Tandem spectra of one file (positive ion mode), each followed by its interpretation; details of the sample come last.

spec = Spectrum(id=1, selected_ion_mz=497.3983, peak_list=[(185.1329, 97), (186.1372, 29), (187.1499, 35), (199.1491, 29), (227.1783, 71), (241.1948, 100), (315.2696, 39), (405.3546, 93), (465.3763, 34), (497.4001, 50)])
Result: Ion formula probably C33H53O3+. It comes off at 571 s.

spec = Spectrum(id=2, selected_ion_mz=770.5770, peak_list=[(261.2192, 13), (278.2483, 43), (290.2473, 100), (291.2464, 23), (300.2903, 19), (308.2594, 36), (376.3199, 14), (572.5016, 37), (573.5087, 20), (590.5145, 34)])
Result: Likely the lipid HexCer 37:3;O4 (C43H79NO10, [M+H]+). It comes off at 573 s.
Annotated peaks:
  278.2483 C18H32NO+
  290.2473 C19H32NO+
  300.2903 C18H38NO2+
  308.2594 C19H34NO2+
  376.3199 C24H42NO2+
  572.5016 C37H66NO3+
  573.5087 C34H69O6+
  590.5145 C37H68NO4+

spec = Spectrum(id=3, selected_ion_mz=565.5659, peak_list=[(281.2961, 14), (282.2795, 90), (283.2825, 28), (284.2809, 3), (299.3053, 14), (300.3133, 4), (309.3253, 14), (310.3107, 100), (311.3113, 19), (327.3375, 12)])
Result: [M+H]+ of C36H72N2O2; probably N-[2-(hexadecanoylamino)ethyl]octadecanamide, CCCCCCCCCCCCCCCCCC(=O)NCCNC(=O)CCCCCCCCCCCCCCC or a near isomer. Likely class: Fatty Acyls. It comes off at 573 s.
Annotated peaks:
  281.2961 C18H37N2+
  282.2795 C18H36NO+
  299.3053 C18H39N2O+
  309.3253 C20H41N2+
  310.3107 C20H40NO+
  327.3375 C20H43N2O+
Possible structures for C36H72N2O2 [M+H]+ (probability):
  N-[2-(hexadecanoylamino)ethyl]octadecanamide, CCCCCCCCCCCCCCCCCC(=O)NCCNC(=O)CCCCCCCCCCCCCCC 0.73
  other 0.27

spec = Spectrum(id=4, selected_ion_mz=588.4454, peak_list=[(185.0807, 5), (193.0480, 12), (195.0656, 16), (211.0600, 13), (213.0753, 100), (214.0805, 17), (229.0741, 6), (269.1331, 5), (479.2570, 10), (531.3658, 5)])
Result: Ion formula probably C32H62NO8+. Another ion of the same compound would help confirm this. It comes off at 578 s.
Annotated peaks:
  185.0807 C9H13O4+
  195.0656 C10H11O4+
  211.0600 C10H11O5+
  213.0753 C10H13O5+

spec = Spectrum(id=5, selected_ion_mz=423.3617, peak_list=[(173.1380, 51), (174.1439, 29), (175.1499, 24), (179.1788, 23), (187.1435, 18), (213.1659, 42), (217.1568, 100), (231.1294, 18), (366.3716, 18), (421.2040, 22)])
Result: Ion formula probably C30H47O+. This scan alone may not settle the call. Some main peaks are unassigned, so the spectrum may be mixed. It comes off at 580 s.

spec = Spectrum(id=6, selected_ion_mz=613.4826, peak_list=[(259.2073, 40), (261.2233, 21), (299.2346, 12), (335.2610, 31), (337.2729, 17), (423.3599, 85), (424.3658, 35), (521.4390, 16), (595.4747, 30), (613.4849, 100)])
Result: Ion formula probably C39H65O5+. This scan alone may not settle the call. It comes off at 583 s.

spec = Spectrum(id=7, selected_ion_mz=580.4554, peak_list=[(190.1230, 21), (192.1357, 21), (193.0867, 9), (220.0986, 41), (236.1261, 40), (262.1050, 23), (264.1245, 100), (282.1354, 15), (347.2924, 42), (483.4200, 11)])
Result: Ion formula probably C34H62NO6+. Another ion of the same compound would help confirm this. It comes off at 589 s.

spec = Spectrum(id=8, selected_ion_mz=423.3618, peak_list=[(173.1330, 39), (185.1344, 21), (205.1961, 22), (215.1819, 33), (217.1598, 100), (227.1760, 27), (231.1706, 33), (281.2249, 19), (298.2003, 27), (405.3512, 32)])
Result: Ion formula probably C30H47O+. Some main peaks are unassigned, so the spectrum may be mixed. It comes off at 594 s.

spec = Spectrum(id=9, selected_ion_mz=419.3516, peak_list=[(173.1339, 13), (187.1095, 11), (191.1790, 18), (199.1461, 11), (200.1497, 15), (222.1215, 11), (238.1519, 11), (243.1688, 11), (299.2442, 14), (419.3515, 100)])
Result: Ion formula probably C27H47O3+. It comes off at 594 s.

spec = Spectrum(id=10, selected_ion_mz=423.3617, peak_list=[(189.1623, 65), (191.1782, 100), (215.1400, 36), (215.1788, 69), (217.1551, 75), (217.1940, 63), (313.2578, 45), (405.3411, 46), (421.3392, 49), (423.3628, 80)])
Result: Ion formula probably C30H47O+. Some main peaks are unassigned, so the spectrum may be mixed. It comes off at 595 s.

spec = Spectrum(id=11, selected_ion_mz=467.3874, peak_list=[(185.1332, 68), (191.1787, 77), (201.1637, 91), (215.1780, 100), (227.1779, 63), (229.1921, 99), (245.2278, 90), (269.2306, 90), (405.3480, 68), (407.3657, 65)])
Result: Ion formula probably C32H51O2+. It comes off at 595 s.

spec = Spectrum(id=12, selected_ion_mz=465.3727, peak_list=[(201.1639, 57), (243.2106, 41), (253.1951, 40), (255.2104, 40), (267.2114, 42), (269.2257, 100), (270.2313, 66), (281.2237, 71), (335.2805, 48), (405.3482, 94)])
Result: Ion formula probably C32H49O2+. It comes off at 604 s.

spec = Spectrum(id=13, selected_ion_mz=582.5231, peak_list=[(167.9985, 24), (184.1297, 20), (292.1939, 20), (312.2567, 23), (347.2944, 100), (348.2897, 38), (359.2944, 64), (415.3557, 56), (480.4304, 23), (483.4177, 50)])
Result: Ranked ion formulas (unconfirmed): C39H68NO2+ (score 0.69, explains 45%). The first would be C39H67NO2 as [M+H]+. Assuming C39H68NO2+: assigned ions: 483.4177 C33H55O2+, 415.3557 C28H47O2+, 359.2944 C24H39O2+, 348.2897 C22H38NO2+, 347.2944 C23H39O2+. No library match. It comes off at 606 s.

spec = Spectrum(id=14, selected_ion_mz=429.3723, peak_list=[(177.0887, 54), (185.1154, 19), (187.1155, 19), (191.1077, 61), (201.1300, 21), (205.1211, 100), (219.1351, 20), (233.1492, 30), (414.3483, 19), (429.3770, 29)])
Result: The ion is C29H49O2+. Some main peaks are unassigned, so the spectrum may be mixed. It comes off at 607 s.

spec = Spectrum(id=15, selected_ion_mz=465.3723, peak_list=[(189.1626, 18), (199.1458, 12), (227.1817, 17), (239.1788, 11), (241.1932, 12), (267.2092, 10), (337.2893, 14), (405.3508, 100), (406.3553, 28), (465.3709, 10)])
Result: Ion formula probably C32H49O2+. It comes off at 610 s.
Annotated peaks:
  189.1626 C14H21+
  239.1788 C18H23+
  267.2092 C20H27+
  337.2893 C25H37+
  405.3508 C30H45+ loss of C2H4O2
  465.3709 C32H49O2+ precursor

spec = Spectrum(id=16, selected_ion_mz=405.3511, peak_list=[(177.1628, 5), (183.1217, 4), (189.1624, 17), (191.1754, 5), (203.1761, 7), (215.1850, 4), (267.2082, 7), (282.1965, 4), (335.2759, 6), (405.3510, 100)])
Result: Ion formula probably C30H45+. This scan alone may not settle the call. It comes off at 610 s.

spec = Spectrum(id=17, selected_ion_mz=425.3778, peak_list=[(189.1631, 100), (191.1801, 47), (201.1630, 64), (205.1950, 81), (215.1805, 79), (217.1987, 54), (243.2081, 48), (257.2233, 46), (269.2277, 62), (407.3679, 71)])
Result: The ion is C30H49O+. It comes off at 614 s.

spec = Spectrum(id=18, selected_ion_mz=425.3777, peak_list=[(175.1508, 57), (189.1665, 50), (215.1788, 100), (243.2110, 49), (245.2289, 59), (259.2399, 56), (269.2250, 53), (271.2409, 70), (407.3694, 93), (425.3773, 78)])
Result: The ion is C30H49O+. This scan alone may not settle the call. It comes off at 615 s.

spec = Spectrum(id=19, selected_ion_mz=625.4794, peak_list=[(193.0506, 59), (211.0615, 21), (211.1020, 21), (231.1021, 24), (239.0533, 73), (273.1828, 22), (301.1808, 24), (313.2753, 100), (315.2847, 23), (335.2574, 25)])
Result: Ion formula probably C40H65O5+. This scan alone may not settle the call. It comes off at 616 s.

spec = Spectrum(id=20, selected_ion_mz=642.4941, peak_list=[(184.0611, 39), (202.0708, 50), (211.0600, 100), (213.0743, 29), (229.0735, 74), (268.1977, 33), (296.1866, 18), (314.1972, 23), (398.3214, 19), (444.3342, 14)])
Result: Ion formula probably C36H68NO8+. Another ion of the same compound would help confirm this. It comes off at 618 s.
Annotated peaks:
  184.0611 C8H10NO4+
  202.0708 C8H12NO5+
  211.0600 C10H11O5+
  229.0735 C13H11NO3+•
  296.1866 C16H26NO4+
  314.1972 C16H28NO5+

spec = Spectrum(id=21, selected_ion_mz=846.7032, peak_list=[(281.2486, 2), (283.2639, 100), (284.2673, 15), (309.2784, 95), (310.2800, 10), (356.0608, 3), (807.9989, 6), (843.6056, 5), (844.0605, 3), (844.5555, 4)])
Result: Ion C48H96NO10+, likely [M+NH4]+ of C48H92O10; structure open. Likely class: Glycerolipids. It comes off at 618 s.
Annotated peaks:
  283.2639 C18H35O2+
  309.2784 C20H37O2+
Possible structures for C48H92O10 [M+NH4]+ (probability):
  CCCCCCCCC=CCCCCCCCC(=O)OCCOCCOCCOCCOCCOCCOCCOC(=O)CCCCCCCCCCCCCCC (in silico) 0.22
  other 0.78

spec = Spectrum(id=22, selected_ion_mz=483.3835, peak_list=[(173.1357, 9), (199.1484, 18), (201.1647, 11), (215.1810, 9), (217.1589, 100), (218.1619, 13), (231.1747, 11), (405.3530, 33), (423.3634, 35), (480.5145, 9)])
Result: Ion C32H51O3+, likely [M+H]+ of C32H50O3; structure open. It comes off at 621 s.
Annotated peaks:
  199.1484 C15H19+
  217.1589 C15H21O+
  231.1747 C16H23O+
  405.3530 C30H45+ loss of C2H6O3
  423.3634 C30H47O+ loss of C2H4O2

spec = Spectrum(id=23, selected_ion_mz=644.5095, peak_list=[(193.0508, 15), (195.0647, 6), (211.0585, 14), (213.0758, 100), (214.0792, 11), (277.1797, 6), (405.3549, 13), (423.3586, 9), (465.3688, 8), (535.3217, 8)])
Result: Ion formula probably C36H70NO8+. This scan alone may not settle the call. It comes off at 621 s.
Annotated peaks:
  195.0647 C10H11O4+
  213.0758 C10H13O5+
  277.1797 C17H25O3+

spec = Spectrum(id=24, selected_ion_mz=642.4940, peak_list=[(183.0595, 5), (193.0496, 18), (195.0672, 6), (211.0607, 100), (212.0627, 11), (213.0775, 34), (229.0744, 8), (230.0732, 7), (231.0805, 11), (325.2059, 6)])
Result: Ion formula probably C36H68NO8+. Another ion of the same compound would help confirm this. It comes off at 625 s.
Annotated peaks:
  193.0496 C10H9O4+
  211.0607 C10H11O5+
  213.0775 C13H11NO2+•
  231.0805 C17H11O+

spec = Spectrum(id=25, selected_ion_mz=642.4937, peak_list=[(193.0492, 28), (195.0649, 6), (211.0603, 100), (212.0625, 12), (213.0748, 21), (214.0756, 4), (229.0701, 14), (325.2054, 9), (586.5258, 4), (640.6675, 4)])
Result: Ion formula probably C36H68NO8+. It comes off at 626 s.
Annotated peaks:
  193.0492 C10H9O4+
  195.0649 C10H11O4+
  211.0603 C10H11O5+
  213.0748 C10H13O5+
  229.0701 C10H13O6+

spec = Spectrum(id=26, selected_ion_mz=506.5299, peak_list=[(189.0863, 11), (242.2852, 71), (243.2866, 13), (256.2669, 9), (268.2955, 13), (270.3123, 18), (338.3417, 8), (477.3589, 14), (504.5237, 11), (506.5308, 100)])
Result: Ion formula probably C34H68NO+. It comes off at 626 s.

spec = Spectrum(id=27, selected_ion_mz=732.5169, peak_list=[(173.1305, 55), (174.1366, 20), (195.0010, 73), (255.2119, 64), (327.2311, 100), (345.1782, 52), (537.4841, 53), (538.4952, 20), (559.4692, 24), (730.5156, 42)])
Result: The ion is C46H70NO6+. This scan alone may not settle the call. It comes off at 627 s.

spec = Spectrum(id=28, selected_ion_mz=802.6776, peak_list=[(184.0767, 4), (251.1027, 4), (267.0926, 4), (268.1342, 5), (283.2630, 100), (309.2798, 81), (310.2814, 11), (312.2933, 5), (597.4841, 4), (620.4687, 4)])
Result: Ion formula probably C46H92NO9+. It comes off at 629 s.
Annotated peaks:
  268.1342 C17H18NO2+
  283.2630 C18H35O2+
  309.2798 C20H37O2+
Possible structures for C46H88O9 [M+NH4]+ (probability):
  CCCCCCCCC=CCCCCCCCC(=O)OCCOCCOCCOCCOCCOCCOC(=O)CCCCCCCCCCCCCCC (in silico) 0.19
  other 0.81

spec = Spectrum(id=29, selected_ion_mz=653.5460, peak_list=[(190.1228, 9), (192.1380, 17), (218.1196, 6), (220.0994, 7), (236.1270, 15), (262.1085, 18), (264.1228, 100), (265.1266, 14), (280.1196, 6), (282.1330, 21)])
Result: Ion formula probably C38H73N2O6+. Another ion of the same compound would help confirm this. It comes off at 631 s.
Annotated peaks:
  190.1228 C12H16NO+
  192.1380 C12H18NO+
  236.1270 C13H18NO3+
  264.1228 C14H18NO4+
  282.1330 C14H20NO5+

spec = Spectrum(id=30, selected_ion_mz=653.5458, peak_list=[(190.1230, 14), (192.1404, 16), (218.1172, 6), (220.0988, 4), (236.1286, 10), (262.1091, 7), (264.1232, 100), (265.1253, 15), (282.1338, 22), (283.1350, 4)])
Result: Ion formula probably C38H73N2O6+. Another ion of the same compound would help confirm this. It comes off at 632 s.
Annotated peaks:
  190.1230 C12H16NO+
  218.1172 C13H16NO2+
  236.1286 C13H18NO3+
  264.1232 C14H18NO4+
  282.1338 C14H20NO5+

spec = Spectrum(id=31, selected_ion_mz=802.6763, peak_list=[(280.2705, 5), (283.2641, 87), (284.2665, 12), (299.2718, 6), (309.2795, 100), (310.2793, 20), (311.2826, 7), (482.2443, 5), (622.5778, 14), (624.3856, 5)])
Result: Ion formula probably C46H92NO9+. It comes off at 632 s.
Annotated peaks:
  283.2641 C18H35O2+
  299.2718 C22H35+
  309.2795 C20H37O2+
  622.5778 C39H76NO4+
Possible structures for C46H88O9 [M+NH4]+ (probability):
  CCCCCCCCC=CCCCCCCCC(=O)OCCOCCOCCOCCOCCOCCOC(=O)CCCCCCCCCCCCCCC (in silico) 0.19
  other 0.81

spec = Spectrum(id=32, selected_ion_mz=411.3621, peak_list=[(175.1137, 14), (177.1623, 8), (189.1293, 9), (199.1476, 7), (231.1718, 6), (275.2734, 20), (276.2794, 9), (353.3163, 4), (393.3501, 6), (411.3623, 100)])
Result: Ion formula probably C29H47O+. It comes off at 634 s.

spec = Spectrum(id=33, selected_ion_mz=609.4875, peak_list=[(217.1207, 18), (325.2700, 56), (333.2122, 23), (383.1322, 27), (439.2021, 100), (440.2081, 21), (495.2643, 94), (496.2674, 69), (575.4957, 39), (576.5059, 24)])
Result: Ion formula probably C40H65O4+. This scan alone may not settle the call. Some main peaks are unassigned, so the spectrum may be mixed. It comes off at 638 s.

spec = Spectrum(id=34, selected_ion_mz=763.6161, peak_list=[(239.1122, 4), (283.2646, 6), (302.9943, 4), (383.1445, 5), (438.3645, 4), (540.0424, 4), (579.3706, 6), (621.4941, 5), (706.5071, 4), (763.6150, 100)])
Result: Ion formula probably C45H83N2O7+. Another ion of the same compound would help confirm this. It comes off at 643 s.

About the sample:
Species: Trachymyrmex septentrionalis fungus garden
Instrument: maXis
Sample: extract: dichloromethane/methanol; material: fungus garden; method: C18 reversed phase, ESI, maXis Q-TOF
Project: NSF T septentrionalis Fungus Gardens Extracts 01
